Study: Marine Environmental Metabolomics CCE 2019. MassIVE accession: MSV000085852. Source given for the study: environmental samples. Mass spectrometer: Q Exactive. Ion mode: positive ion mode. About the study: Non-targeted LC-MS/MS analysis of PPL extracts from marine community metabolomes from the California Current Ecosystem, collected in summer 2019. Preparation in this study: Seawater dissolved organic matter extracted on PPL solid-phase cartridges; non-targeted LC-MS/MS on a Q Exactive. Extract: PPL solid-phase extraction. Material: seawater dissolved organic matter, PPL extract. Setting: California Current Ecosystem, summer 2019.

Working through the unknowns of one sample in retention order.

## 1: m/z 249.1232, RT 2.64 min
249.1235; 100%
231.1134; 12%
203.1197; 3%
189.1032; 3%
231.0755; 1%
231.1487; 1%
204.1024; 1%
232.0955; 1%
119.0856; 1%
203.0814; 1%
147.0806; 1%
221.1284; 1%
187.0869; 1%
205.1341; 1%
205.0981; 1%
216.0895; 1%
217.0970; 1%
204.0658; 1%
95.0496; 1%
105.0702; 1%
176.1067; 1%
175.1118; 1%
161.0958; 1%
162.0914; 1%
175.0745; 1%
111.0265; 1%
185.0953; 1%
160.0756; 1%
Ion formula probably C13H17N2O3+. This scan alone may not settle the call.
Peaks: m/z 249.1235 precursor | m/z 231.1134 C13H15N2O2+ (loss of H2O) | m/z 221.1284 C12H17N2O2+ (loss of CO) | m/z 217.0970 C12H13N2O2+ (loss of CH4O) | m/z 205.1341 C12H17N2O+ (loss of CO2) | m/z 205.0981 C11H13N2O2+ (loss of C2H4O) | m/z 204.1024 C12H14NO2+ (loss of CH3NO) | m/z 204.0658 C11H10NO3+ (loss of C2H7N) | m/z 203.0814 C11H11N2O2+ (loss of C2H6O) | m/z 189.1032 C11H13N2O+ (loss of C2H4O2) | m/z 187.0869 C11H11N2O+ (loss of C2H6O2) | m/z 176.1067 C11H14NO+ (loss of C2H3NO2) | m/z 175.1118 C12H15O+ (loss of CH2N2O2) | m/z 162.0914 C10H12NO+ (loss of C3H5NO2) | m/z 161.0958 C11H13O+ (loss of C2H4N2O2) | m/z 160.0756 C10H10NO+ (loss of C3H7NO2) | m/z 147.0806 C10H11O+ (loss of C3H6N2O2) | m/z 119.0856 C9H11+ (loss of C4H6N2O3) | m/z 105.0702 C8H9+ (loss of C5H8N2O3) | m/z 95.0496 C6H7O+ (loss of C7H10N2O2)

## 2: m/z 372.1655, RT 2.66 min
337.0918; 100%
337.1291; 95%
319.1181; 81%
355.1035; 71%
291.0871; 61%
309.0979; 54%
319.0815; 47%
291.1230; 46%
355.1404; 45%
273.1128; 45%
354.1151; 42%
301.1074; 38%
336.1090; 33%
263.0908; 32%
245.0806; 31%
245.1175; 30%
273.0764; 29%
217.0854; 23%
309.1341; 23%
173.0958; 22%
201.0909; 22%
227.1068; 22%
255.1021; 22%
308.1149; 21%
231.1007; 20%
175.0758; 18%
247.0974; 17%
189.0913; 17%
Ion formula C17H26NO8+; adduct and structure open.
Peaks: m/z 355.1404 C17H23O8+ (loss of NH3) | m/z 337.1291 C17H21O7+ (loss of H2O + NH3) | m/z 319.1181 C17H19O6+ (loss of 2 H2O + NH3) | m/z 309.1341 C16H21O6+ (loss of CH5NO2) | m/z 309.0979 C15H17O7+ (loss of C2H9NO) | m/z 308.1149 C15H18NO6+ (loss of C2H8O2) | m/z 301.1074 C17H17O5+ (loss of H9NO3) | m/z 291.1230 C16H19O5+ (loss of CH7NO3) | m/z 291.0871 C15H15O6+ (loss of C2H11NO2) | m/z 273.1128 C16H17O4+ (loss of CH9NO4) | m/z 273.0764 C15H13O5+ (loss of C2H13NO3) | m/z 255.1021 C16H15O3+ (loss of CH11NO5) | m/z 247.0974 C14H15O4+ (loss of C3H11NO4) | m/z 245.1175 C15H17O3+ (loss of C2H9NO5) | m/z 245.0806 C14H13O4+ (loss of C3H13NO4) | m/z 227.1068 C15H15O2+ (loss of C2H11NO6) | m/z 201.0909 C13H13O2+ (loss of C4H13NO6) | m/z 189.0913 C12H13O2+ (loss of C5H13NO6) | m/z 175.0758 C11H11O2+ (loss of C6H15NO6) | m/z 173.0958 C12H13O+ (loss of C5H13NO7)

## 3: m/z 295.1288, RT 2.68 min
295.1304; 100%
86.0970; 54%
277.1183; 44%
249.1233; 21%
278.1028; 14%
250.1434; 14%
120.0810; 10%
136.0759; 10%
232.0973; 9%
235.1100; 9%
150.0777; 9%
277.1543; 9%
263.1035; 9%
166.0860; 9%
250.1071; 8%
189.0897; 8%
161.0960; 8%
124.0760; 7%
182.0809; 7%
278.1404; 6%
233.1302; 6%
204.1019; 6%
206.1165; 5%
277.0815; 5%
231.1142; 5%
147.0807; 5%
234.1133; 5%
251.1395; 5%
C14H19N2O5+; most likely C14H18N2O5 as [M+H]+. No structure assigned.
Peaks: m/z 295.1304 precursor | m/z 278.1028 C14H16NO5+ (loss of NH3) | m/z 277.1183 C14H17N2O4+ (loss of H2O) | m/z 263.1035 C13H15N2O4+ (loss of CH4O) | m/z 251.1395 C13H19N2O3+ (loss of CO2) | m/z 249.1233 C13H17N2O3+ (loss of CH2O2) | m/z 234.1133 C13H16NO3+ (loss of CH3NO2) | m/z 232.0973 C13H14NO3+ (loss of CH5NO2) | m/z 231.1142 C13H15N2O2+ (loss of CH2O2 + H2O) | m/z 204.1019 C12H14NO2+ (loss of C2H5NO3) | m/z 182.0809 C9H12NO3+ (loss of C5H7NO2) | m/z 166.0860 C9H12NO2+ (loss of C5H7NO3) | m/z 161.0960 C11H13O+ (loss of C3H6N2O4) | m/z 147.0807 C10H11O+ (loss of C4H8N2O4) | m/z 136.0759 C8H10NO+ (loss of C6H9NO4) | m/z 124.0760 C7H10NO+ (loss of C7H9NO4) | m/z 120.0810 C8H10N+ (loss of C6H9NO5) | m/z 86.0970 C5H12N+

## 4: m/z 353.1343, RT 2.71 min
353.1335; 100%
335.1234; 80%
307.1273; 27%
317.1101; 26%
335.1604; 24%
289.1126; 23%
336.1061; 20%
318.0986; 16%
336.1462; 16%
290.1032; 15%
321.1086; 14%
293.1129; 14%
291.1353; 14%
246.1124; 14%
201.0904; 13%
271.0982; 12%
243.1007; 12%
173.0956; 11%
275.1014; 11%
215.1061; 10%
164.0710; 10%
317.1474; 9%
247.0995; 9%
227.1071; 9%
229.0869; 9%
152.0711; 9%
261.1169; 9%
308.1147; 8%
Ion formula probably C16H21N2O7+.

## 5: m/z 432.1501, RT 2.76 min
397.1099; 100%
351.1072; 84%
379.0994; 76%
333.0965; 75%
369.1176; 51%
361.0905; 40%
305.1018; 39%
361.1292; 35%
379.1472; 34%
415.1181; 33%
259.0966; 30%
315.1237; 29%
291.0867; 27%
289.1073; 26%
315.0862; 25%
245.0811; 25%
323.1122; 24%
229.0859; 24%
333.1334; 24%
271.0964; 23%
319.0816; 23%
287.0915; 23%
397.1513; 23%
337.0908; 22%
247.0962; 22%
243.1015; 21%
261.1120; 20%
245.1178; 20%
Ion formula C18H26NO11+; adduct and structure open.

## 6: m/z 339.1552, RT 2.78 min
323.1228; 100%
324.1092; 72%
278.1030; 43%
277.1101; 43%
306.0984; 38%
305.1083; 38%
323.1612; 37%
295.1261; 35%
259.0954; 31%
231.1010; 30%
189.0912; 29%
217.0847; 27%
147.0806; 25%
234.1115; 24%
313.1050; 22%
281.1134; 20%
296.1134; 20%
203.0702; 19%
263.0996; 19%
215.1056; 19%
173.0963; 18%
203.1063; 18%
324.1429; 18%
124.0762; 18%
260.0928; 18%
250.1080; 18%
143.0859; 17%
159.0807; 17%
Ion formula probably C16H23N2O6+. This scan alone may not settle the call.

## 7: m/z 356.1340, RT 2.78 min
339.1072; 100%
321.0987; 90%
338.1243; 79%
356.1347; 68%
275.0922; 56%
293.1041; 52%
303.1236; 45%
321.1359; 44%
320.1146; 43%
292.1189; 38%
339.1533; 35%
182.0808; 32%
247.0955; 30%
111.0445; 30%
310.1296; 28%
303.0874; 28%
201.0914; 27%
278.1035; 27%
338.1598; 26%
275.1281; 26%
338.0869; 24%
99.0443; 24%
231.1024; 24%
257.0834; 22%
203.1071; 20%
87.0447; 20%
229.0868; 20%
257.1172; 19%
Ion formula C16H22NO8+; adduct and structure open.
Peaks: m/z 356.1347 precursor | m/z 338.1243 C16H20NO7+ (loss of H2O) | m/z 321.0987 C16H17O7+ (loss of H2O + NH3) | m/z 320.1146 C16H18NO6+ (loss of 2 H2O) | m/z 310.1296 C15H20NO6+ (loss of CH2O2) | m/z 303.0874 C16H15O6+ (loss of 2 H2O + NH3) | m/z 292.1189 C15H18NO5+ (loss of CH2O2 + H2O) | m/z 278.1035 C14H16NO5+ (loss of C2H6O3) | m/z 275.0922 C15H15O5+ (loss of CH7NO3) | m/z 231.1024 C14H15O3+ (loss of C2H7NO5) | m/z 229.0868 C14H13O3+ (loss of C2H9NO5) | m/z 203.1071 C13H15O2+ (loss of C3H7NO6) | m/z 201.0914 C13H13O2+ (loss of C3H9NO6) | m/z 182.0808 C9H12NO3+ (loss of C7H10O5) | m/z 111.0445 C6H7O2+ | m/z 99.0443 C5H7O2+ | m/z 87.0447 C4H7O2+

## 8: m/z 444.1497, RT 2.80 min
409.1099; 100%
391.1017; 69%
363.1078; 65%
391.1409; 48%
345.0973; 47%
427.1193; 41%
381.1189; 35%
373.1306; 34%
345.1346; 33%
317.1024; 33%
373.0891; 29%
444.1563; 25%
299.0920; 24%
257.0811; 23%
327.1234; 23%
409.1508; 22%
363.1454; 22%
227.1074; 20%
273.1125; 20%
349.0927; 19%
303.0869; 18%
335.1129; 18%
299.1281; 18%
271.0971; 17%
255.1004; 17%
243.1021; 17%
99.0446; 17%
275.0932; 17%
C19H26NO11+; most likely C19H22O11 as [M+NH4]+. No structure assigned.
Peaks: m/z 444.1563 precursor | m/z 381.1189 C18H21O9+ (loss of CH5NO2) | m/z 363.1078 C18H19O8+ (loss of CH7NO3) | m/z 349.0927 C17H17O8+ (loss of C2H9NO3) | m/z 345.0973 C18H17O7+ (loss of CH9NO4) | m/z 335.1129 C17H19O7+ (loss of C2H7NO4) | m/z 317.1024 C17H17O6+ (loss of C2H9NO5) | m/z 303.0869 C16H15O6+ (loss of C3H11NO5) | m/z 299.1281 C18H19O4+ (loss of CH7NO7) | m/z 299.0920 C17H15O5+ (loss of C2H11NO6) | m/z 275.0932 C15H15O5+ (loss of C4H11NO6) | m/z 273.1125 C16H17O4+ (loss of C3H9NO7) | m/z 271.0971 C16H15O4+ (loss of C3H11NO7) | m/z 243.1021 C15H15O3+ | m/z 227.1074 C15H15O2+ | m/z 99.0446 C5H7O2+

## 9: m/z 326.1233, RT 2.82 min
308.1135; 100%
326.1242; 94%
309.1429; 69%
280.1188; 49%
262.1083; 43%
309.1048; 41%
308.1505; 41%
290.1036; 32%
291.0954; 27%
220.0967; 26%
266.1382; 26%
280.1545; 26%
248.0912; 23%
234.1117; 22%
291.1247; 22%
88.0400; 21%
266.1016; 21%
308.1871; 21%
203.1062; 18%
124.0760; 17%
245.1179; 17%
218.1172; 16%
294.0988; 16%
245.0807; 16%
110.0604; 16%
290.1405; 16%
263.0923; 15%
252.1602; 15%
C15H20NO7+; most likely C15H19NO7 as [M+H]+. No structure assigned.
Peaks: m/z 326.1242 precursor | m/z 308.1135 C15H18NO6+ (loss of H2O) | m/z 294.0988 C14H16NO6+ (loss of CH4O) | m/z 290.1036 C15H16NO5+ (loss of 2 H2O) | m/z 280.1188 C14H18NO5+ (loss of CH2O2) | m/z 263.0923 C14H15O5+ (loss of CH5NO2) | m/z 262.1083 C14H16NO4+ (loss of CH2O2 + H2O) | m/z 245.0807 C14H13O4+ (loss of CH7NO3) | m/z 220.0967 C12H14NO3+ (loss of C3H6O4) | m/z 124.0760 C7H10NO+ | m/z 110.0604 C6H8NO+ | m/z 88.0400 C3H6NO2+

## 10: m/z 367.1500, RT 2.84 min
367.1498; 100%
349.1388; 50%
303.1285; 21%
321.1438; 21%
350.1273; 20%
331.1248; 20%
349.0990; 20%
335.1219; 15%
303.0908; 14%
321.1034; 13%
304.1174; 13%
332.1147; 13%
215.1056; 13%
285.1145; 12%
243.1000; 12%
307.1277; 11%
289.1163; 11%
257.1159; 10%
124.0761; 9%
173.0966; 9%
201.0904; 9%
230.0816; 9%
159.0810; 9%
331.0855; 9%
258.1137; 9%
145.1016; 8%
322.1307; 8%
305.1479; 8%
Ion formula C17H23N2O7+; adduct and structure open. This scan alone may not settle the call.

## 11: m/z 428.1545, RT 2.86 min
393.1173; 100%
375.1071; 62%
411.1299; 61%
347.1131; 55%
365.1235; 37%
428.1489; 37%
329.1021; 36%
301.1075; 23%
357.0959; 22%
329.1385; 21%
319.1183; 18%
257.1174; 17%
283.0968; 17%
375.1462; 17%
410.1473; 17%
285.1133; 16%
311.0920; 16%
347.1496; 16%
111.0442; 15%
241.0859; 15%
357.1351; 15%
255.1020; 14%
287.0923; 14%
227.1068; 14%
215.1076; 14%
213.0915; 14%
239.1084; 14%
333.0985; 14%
C19H26NO10+; most likely C19H22O10 as [M+NH4]+. No structure assigned.
Peaks: m/z 411.1299 C19H23O10+ (loss of NH3) | m/z 365.1235 C18H21O8+ (loss of CH5NO2) | m/z 347.1131 C18H19O7+ (loss of CH7NO3) | m/z 333.0985 C17H17O7+ (loss of C2H9NO3) | m/z 329.1021 C18H17O6+ (loss of CH9NO4) | m/z 319.1183 C17H19O6+ (loss of C2H7NO4) | m/z 311.0920 C18H15O5+ (loss of CH11NO5) | m/z 301.1075 C17H17O5+ (loss of C2H9NO5) | m/z 287.0923 C16H15O5+ (loss of C3H11NO5) | m/z 285.1133 C17H17O4+ (loss of C2H9NO6) | m/z 283.0968 C17H15O4+ (loss of C2H11NO6) | m/z 257.1174 C16H17O3+ (loss of C3H9NO7) | m/z 255.1020 C16H15O3+ (loss of C3H11NO7) | m/z 227.1068 C15H15O2+ | m/z 215.1076 C14H15O2+ | m/z 213.0915 C14H13O2+ | m/z 111.0442 C6H7O2+

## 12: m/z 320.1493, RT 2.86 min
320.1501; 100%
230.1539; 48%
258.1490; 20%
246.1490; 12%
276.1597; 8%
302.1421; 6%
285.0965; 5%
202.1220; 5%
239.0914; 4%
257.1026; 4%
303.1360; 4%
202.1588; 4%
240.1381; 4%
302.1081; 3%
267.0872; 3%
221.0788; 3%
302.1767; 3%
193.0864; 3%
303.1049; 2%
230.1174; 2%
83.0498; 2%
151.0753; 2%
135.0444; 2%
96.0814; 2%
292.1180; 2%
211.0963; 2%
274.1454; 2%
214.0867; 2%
C17H22NO5+; most likely C17H21NO5 as [M+H]+. No structure assigned.
Peaks: m/z 320.1501 precursor | m/z 292.1180 C15H18NO5+ (loss of C2H4) | m/z 276.1597 C16H22NO3+ (loss of CO2) | m/z 274.1454 C16H20NO3+ (loss of CH2O2) | m/z 258.1490 C16H20NO2+ (loss of CH2O3) | m/z 246.1490 C15H20NO2+ (loss of C2H2O3) | m/z 240.1381 C16H18NO+ (loss of CH4O4) | m/z 239.0914 C12H15O5+ (loss of C5H7N) | m/z 230.1539 C15H20NO+ (loss of C2H2O4) | m/z 230.1174 C14H16NO2+ (loss of C3H6O3) | m/z 214.0867 C13H12NO2+ (loss of C4H10O3) | m/z 211.0963 C11H15O4+ (loss of C6H7NO) | m/z 202.1588 C14H20N+ (loss of C3H2O5) | m/z 193.0864 C11H13O3+ (loss of C6H9NO2) | m/z 151.0753 C9H11O2+ (loss of C8H11NO3) | m/z 135.0444 C8H7O2+ (loss of C9H15NO3) | m/z 96.0814 C6H10N+ | m/z 83.0498 C5H7O+

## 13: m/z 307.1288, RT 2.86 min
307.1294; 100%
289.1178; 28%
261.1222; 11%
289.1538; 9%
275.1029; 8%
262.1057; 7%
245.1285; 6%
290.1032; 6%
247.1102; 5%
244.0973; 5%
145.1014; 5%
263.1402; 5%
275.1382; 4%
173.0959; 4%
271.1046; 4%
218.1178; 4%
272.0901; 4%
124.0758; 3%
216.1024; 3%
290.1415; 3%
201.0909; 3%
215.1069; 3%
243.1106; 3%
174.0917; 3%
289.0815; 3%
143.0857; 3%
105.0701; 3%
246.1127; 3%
Ion formula probably C15H19N2O5+.

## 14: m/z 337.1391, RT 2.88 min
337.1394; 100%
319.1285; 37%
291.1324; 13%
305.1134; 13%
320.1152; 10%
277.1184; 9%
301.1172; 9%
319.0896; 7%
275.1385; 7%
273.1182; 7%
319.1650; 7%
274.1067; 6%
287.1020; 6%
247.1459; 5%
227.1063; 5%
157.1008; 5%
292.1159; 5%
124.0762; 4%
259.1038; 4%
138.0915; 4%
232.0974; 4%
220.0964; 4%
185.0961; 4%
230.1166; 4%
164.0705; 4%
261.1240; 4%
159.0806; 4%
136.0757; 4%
Ion formula probably C16H21N2O6+.

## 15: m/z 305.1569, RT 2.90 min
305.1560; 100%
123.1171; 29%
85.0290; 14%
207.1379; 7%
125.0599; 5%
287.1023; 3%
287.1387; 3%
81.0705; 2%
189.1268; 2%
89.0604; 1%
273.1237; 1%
Ranked ion formulas (unconfirmed): C18H25O2S+ (64% of fragment height); C12H26NaO7+ (59% of fragment height). If C18H25O2S+: main product ions: 207.1379 C13H19O2+, 125.0599 C7H9O2+, 123.1171 C9H15+, 85.0290 C4H5O2+, 81.0705 C6H9+.
